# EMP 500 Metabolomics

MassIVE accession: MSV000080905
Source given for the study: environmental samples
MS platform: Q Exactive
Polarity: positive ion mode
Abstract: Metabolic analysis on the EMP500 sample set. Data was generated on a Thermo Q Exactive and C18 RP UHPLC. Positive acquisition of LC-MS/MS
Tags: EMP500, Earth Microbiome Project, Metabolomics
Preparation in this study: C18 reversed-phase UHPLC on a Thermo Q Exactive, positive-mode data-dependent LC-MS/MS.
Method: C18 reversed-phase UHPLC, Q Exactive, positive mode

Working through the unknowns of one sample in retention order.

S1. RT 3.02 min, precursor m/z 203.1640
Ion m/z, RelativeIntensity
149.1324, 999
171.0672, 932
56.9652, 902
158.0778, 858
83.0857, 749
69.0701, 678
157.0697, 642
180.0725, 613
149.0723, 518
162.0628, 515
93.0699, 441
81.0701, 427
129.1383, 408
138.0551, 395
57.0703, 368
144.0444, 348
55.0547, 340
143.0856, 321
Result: Ion formula C11H23O3+; adduct and structure open.

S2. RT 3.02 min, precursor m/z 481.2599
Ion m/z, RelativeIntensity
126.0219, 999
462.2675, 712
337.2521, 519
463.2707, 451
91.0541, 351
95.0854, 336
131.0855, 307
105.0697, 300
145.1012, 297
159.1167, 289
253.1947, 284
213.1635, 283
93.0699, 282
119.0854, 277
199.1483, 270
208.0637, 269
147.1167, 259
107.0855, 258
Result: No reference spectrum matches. No confident formula. Low-mass fragments fit 159.1167 C12H15+, 147.1167 C11H15+, 145.1012 C11H13+, 131.0855 C10H11+, 119.0854 C9H11+, 107.0855 C8H11+, 105.0697 C8H9+, 95.0854 C7H11+, 93.0699 C7H9+, 91.0541 C7H7+.

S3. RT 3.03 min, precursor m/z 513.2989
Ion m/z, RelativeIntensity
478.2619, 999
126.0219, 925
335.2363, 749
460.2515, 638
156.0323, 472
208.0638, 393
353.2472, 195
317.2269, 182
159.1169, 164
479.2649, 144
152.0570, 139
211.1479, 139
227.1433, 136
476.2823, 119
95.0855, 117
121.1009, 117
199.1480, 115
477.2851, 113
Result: Likely formula C26H41NO6S ([M+NH4]+, ion C26H45N2O6S+). Confidence 0.85.
Assigned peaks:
  95.0855: C7H11+
  121.1009: C9H13+
  126.0219: C2H8NO3S+
  152.0570: C7H8N2O2+•
  156.0323: C3H10NO4S+
  159.1169: C12H15+
  199.1480: C15H19+
  208.0638: C7H14NO4S+
  211.1479: C16H19+
  227.1433: C16H19O+
  460.2515: C26H38NO4S+ (2 H2O + NH3 lost)
  478.2619: C26H40NO5S+ (H2O + NH3 lost)
Possible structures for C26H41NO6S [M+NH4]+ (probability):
  0.12 CC(CCC(=O)NCCS(=O)(=O)O)C1CCC2C3C=CC4CC(=O)CCC4(C)C3CC(O)C12C (in silico)
  0.10 CC(CCC(=O)NCCS(=O)(=O)O)C1CCC2C3C(O)CC4=CC(=O)CCC4(C)C3CCC12C
  0.78 none of these

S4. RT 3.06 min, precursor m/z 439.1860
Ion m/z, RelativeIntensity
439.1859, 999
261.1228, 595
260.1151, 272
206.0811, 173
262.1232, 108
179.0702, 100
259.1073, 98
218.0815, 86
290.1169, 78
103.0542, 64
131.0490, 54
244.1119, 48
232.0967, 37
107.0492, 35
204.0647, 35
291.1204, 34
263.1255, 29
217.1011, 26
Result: Tentative composition C24H27N2O6+. Confidence 0.61.
Assigned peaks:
  103.0542: C8H7+
  107.0492: C7H7O+
  131.0490: C9H7O+
  179.0702: C10H11O3+
  204.0647: C11H10NO3+
  206.0811: C11H12NO3+
  217.1011: C17H13+
  218.0815: C12H12NO3+
  232.0967: C13H14NO3+
  244.1119: C18H14N+
  259.1073: C14H15N2O3+
  260.1151: C14H16N2O3+•
  261.1228: C14H17N2O3+
  290.1169: C19H16NO2+
  439.1859: C24H27N2O6+ precursor

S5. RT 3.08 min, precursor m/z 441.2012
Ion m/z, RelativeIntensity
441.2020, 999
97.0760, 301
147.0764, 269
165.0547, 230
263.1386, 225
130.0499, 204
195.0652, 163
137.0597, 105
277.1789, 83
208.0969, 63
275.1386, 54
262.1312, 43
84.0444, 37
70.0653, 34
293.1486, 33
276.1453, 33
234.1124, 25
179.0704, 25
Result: Tentative composition C24H29N2O6+. Confidence 0.57.
Assigned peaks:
  70.0653: C4H8N+
  84.0444: C4H6NO+
  97.0760: C5H9N2+
  130.0499: C5H8NO3+
  137.0597: C8H9O2+
  147.0764: C5H11N2O3+
  165.0547: C9H9O3+
  179.0704: C10H11O3+
  195.0652: C10H11O4+
  208.0969: C11H14NO3+
  234.1124: C13H16NO3+
  262.1312: C14H18N2O3+•
  263.1386: C14H19N2O3+
  275.1386: C15H19N2O3+
  276.1453: C12H22NO6+
  277.1789: C17H25O3+
  293.1486: C15H21N2O4+
  441.2020: C24H29N2O6+ precursor
Possible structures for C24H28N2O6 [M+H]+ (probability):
  0.05 Cc1cc(C)c(C(=O)c2cc(C(C)C(=O)NC(CCC(N)=O)C(=O)O)ccc2O)cc1C (in silico)
  0.04 CCOC(=O)c1ccc(NC(=O)C2CCN(C(=O)c3ccc(OC)c(OC)c3)CC2)cc1
  0.03 Cc1cc(O)c(C(=O)c2cccc(C(C)C(=O)NC(CCC(N)=O)C(=O)O)c2)c(C)c1C (in silico)
  0.88 none of these

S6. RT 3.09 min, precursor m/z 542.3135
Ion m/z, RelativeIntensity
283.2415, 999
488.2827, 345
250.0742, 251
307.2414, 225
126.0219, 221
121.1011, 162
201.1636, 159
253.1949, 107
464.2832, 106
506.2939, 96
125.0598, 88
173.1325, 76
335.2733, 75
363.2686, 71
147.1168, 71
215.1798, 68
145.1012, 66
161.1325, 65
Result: Tentative composition C28H48NO7S+. Confidence 0.59.
Assigned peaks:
  121.1011: C9H13+
  125.0598: C7H9O2+
  126.0219: C2H8NO3S+
  145.1012: C11H13+
  147.1168: C11H15+
  161.1325: C12H17+
  173.1325: C13H17+
  201.1636: C15H21+
  215.1798: C16H23+
  250.0742: C9H16NO5S+
  253.1949: C19H25+
  283.2415: C21H31+
  335.2733: C25H35+
  363.2686: C26H35O+
  464.2832: C26H42NO4S+ (C2H6O3 lost)
  488.2827: C28H42NO4S+ (3 H2O lost)
  506.2939: C28H44NO5S+ (2 H2O lost)
Possible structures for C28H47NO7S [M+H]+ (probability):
  0.19 CC(=O)OC1CCC2(C)C(C1)CC(O)C1C2CCC2(C)C(C(C)CCC(=O)NCCS(=O)(=O)O)CCC12
  0.03 CC1(CCC(=O)NCCS(=O)(=O)O)CCCC23C(O)CC4C(C(O)CC5CC(O)CCC54C)C2CCC13
  0.78 none of these

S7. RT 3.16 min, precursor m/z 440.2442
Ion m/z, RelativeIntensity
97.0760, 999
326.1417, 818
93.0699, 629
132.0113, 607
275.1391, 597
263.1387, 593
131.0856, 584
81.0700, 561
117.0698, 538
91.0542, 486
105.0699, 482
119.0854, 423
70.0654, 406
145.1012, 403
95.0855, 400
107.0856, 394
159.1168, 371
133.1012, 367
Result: Tentative composition C26H34NO5+. This scan alone may not settle the call. Confidence 0.61.
Assigned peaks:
  70.0654: C4H8N+
  81.0700: C6H9+
  91.0542: C7H7+
  93.0699: C7H9+
  95.0855: C7H11+
  105.0699: C8H9+
  107.0856: C8H11+
  117.0698: C9H9+
  119.0854: C9H11+
  131.0856: C10H11+
  133.1012: C10H13+
  145.1012: C11H13+
  159.1168: C12H15+

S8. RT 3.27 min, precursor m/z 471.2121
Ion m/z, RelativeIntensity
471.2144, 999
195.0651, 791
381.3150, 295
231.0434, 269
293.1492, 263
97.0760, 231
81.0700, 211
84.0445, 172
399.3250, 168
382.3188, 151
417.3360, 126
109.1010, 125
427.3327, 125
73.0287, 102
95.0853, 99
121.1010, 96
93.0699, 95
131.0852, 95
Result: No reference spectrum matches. No confident formula. Low-mass fragments fit 131.0852 C10H11+, 121.1010 C9H13+, 109.1010 C8H13+, 97.0760 C5H9N2+, 95.0853 C7H11+, 93.0699 C7H9+, 84.0445 C4H6NO+, 81.0700 C6H9+, 73.0287 C3H5O2+.

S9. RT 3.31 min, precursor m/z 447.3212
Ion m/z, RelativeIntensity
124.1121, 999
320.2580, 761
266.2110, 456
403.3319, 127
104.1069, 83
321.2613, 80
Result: Tentative composition C26H43N2O4+. Confidence 0.82.
Assigned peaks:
  104.1069: C5H14NO+
  124.1121: C8H14N+
  266.2110: C16H28NO2+
  320.2580: C20H34NO2+
  403.3319: C25H43N2O2+ (CO2 lost)

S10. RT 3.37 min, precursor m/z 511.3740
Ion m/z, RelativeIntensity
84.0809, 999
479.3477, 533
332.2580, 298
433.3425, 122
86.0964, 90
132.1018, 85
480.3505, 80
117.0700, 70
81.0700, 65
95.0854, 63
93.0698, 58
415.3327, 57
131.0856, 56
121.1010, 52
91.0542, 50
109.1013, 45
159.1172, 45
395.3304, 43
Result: Tentative composition C28H51N2O6+. This scan alone may not settle the call. Confidence 0.71.
Assigned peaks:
  81.0700: C6H9+
  84.0809: C5H10N+
  86.0964: C5H12N+
  91.0542: C7H7+
  93.0698: C7H9+
  95.0854: C7H11+
  109.1013: C8H13+
  117.0700: C9H9+
  121.1010: C9H13+
  131.0856: C10H11+
  132.1018: C6H14NO2+
  159.1172: C12H15+
  332.2580: C21H34NO2+
  415.3327: C26H43N2O2+ (C2H8O4 lost)
  433.3425: C26H45N2O3+ (C2H6O3 lost)
  479.3477: C27H47N2O5+ (CH4O lost)

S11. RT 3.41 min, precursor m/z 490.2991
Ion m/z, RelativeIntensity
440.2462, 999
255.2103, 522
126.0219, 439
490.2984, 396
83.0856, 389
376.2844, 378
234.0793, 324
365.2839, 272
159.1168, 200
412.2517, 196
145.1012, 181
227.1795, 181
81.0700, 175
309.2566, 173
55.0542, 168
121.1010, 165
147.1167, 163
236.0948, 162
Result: Likely formula C28H47NO6S ([M+H-2H2O]+, ion C28H44NO4S+). Confidence 0.82.
Assigned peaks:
  55.0542: C4H7+
  81.0700: C6H9+
  83.0856: C6H11+
  121.1010: C9H13+
  126.0219: C2H8NO3S+
  145.1012: C11H13+
  147.1167: C11H15+
  159.1168: C12H15+
  227.1795: C17H23+
  234.0793: C9H16NO4S+
  236.0948: C9H18NO4S+
  255.2103: C19H27+
  309.2566: C23H33+
  365.2839: C26H37O+
  376.2844: C23H38NO3+
  412.2517: C22H38NO4S+ (C6H6 lost)
  490.2984: C28H44NO4S+ precursor
Possible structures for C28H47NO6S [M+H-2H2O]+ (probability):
  0.14 CC(C=CC(C)C1CCC2C3C(O)CC4CC(O)CCC4(C)C3CCC12C)C(=O)NCCS(=O)(=O)O (in silico)
  0.86 none of these

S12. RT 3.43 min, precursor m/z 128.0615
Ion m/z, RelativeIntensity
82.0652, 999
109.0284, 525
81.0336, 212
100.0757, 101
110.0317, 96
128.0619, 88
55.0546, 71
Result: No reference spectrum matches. No confident formula.

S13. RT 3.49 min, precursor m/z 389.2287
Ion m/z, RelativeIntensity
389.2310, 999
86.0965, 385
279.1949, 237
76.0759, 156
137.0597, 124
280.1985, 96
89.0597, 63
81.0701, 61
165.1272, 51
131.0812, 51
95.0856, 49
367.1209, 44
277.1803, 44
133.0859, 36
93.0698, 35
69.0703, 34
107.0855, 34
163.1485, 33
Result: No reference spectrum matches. Formula candidates: C18H33N2O7+ 0.12. Low-mass fragments fit 163.1485 C12H19+, 133.0859 C6H13O3+, 131.0812 C5H11N2O2+, 107.0855 C8H11+, 95.0856 C7H11+, 93.0698 C7H9+, 89.0597 C4H9O2+, 86.0965 C5H12N+, 81.0701 C6H9+, 76.0759 C3H10NO+, 69.0703 C5H9+.

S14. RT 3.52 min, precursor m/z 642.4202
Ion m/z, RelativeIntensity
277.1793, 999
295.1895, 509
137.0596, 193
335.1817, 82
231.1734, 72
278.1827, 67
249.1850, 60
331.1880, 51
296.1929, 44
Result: Likely formula C17H28O5 ([2M+NH4]+, ion C34H60NO10+). Another ion of the same compound would help confirm this. Confidence 0.88.
Assigned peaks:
  137.0596: C8H9O2+
  231.1734: C16H23O+
  249.1850: C16H25O2+
  277.1793: C17H25O3+
  295.1895: C17H27O4+

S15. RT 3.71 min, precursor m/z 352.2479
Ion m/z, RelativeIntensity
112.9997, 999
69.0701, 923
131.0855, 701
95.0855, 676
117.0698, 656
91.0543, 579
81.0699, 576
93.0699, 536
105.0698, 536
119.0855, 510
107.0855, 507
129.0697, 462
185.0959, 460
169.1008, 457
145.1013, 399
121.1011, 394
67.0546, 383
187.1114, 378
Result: Ion formula C20H34NO4+; adduct and structure open. Confidence 1.00.
Assigned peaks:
  67.0546: C5H7+
  69.0701: C5H9+
  81.0699: C6H9+
  91.0543: C7H7+
  93.0699: C7H9+
  95.0855: C7H11+
  105.0698: C8H9+
  107.0855: C8H11+
  117.0698: C9H9+
  119.0855: C9H11+
  121.1011: C9H13+
  129.0697: C10H9+
  131.0855: C10H11+
  145.1013: C11H13+
  169.1008: C13H13+
  185.0959: C13H13O+
  187.1114: C13H15O+

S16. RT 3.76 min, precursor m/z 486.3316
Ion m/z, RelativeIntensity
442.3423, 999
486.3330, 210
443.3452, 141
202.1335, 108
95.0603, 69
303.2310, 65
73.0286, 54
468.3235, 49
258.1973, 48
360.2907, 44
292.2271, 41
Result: Tentative composition C28H44N3O4+. Confidence 0.61.
Assigned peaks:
  73.0286: C3H5O2+
  95.0603: C5H7N2+
  202.1335: C12H16N3+
  258.1973: C16H24N3+
  292.2271: C18H30NO2+
  303.2310: C20H31O2+
  360.2907: C23H38NO2+
  442.3423: C27H44N3O2+ (CO2 lost)
  468.3235: C28H42N3O3+ (H2O lost)
  486.3330: C28H44N3O4+ precursor

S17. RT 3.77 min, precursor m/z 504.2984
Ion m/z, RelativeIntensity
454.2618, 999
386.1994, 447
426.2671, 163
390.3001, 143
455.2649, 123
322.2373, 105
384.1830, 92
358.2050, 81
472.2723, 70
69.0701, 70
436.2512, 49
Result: Tentative composition C21H46NO12+. This scan alone may not settle the call.

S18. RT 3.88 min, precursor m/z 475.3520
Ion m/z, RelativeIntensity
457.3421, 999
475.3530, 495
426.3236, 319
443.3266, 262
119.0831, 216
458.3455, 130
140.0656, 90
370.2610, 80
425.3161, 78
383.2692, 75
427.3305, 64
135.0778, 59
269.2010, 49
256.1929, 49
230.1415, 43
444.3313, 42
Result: Tentative composition C28H47N2O4+. Confidence 0.80.
Assigned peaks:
  269.2010: C18H25N2+
  425.3161: C27H41N2O2+ (CH6O2 lost)
  426.3236: C27H42N2O2+•
  427.3305: C27H43N2O2+ (CH4O2 lost)
  443.3266: C27H43N2O3+ (CH4O lost)
  457.3421: C28H45N2O3+ (H2O lost)
  475.3530: C28H47N2O4+ precursor

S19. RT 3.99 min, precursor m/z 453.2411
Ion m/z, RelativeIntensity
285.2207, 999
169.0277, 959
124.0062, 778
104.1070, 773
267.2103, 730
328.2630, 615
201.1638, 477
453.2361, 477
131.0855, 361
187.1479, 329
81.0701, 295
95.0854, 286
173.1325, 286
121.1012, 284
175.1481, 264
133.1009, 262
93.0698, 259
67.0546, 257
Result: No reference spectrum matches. Formula candidates: C23H37N2O5S+ 0.65. If right, neutral C23H36N2O5S, [M+H]+. Under C23H37N2O5S+: main product ions: 328.2630 C22H34NO+, 285.2207 C20H29O+, 267.2103 C20H27+, 201.1638 C15H21+, 187.1479 C14H19+, 175.1481 C13H19+, 173.1325 C13H17+, 133.1009 C10H13+, 131.0855 C10H11+, 124.0062 C2H6NO3S+, 121.1012 C9H13+, 104.1070 C5H14NO+, 95.0854 C7H11+, 93.0698 C7H9+, 81.0701 C6H9+, 67.0546 C5H7+.

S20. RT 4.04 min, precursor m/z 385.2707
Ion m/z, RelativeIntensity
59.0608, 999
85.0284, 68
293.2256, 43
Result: Tentative composition C18H42O6P+. May be an in-source fragment. Much of the strong signal is not assigned to this ion.

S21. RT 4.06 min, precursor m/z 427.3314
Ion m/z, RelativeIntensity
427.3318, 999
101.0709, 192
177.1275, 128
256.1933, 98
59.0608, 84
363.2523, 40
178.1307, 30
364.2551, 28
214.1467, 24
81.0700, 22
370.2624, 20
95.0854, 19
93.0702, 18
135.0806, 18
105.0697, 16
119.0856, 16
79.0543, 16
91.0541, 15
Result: Tentative composition C27H43N2O2+. This scan alone may not settle the call. Confidence 0.73.
Assigned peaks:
  59.0608: C2H7N2+
  79.0543: C6H7+
  81.0700: C6H9+
  91.0541: C7H7+
  93.0702: C7H9+
  95.0854: C7H11+
  101.0709: C4H9N2O+
  105.0697: C8H9+
  119.0856: C9H11+
  135.0806: C9H11O+
  177.1275: C12H17O+
  214.1467: C14H18N2+•
  256.1933: C17H24N2+•
  370.2624: C23H34N2O2+•
  427.3318: C27H43N2O2+ precursor

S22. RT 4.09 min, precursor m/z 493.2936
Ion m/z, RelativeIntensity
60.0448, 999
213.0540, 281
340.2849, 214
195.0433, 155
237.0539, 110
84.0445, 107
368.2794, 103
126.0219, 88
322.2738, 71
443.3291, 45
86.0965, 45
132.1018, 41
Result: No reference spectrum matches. Formula candidates: C23H45N2O7S+ 0.17. Low-mass fragments fit 84.0445 C4H6NO+, 60.0448 C2H6NO+.

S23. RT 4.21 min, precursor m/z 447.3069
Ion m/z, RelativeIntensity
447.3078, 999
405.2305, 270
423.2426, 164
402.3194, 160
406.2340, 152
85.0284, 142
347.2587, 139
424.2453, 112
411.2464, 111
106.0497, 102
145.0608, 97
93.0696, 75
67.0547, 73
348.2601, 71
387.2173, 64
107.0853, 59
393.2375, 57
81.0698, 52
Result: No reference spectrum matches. No confident formula. Low-mass fragments fit 145.0608 C5H9N2O3+, 107.0853 C8H11+, 106.0497 C3H8NO3+, 93.0696 C7H9+, 85.0284 C4H5O2+, 81.0698 C6H9+, 67.0547 C5H7+.

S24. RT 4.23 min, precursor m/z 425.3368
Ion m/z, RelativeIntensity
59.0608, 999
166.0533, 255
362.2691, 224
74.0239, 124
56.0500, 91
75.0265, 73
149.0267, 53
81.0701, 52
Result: Tentative composition C24H45N2O4+. Confidence 0.66.
Assigned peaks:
  56.0500: C3H6N+
  59.0608: C2H7N2+
  74.0239: C2H4NO2+
  81.0701: C6H9+
  362.2691: C22H36NO3+ (C2H9NO lost)

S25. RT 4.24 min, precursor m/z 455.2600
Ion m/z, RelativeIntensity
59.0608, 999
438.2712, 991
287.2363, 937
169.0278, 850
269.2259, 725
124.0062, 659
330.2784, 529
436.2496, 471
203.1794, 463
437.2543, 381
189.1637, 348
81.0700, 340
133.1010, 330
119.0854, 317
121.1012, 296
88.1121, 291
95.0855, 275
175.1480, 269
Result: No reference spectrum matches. No confident formula. Low-mass fragments fit 133.1010 C10H13+, 121.1012 C9H13+, 119.0854 C9H11+, 95.0855 C7H11+, 88.1121 C5H14N+, 81.0700 C6H9+, 59.0608 C2H7N2+.
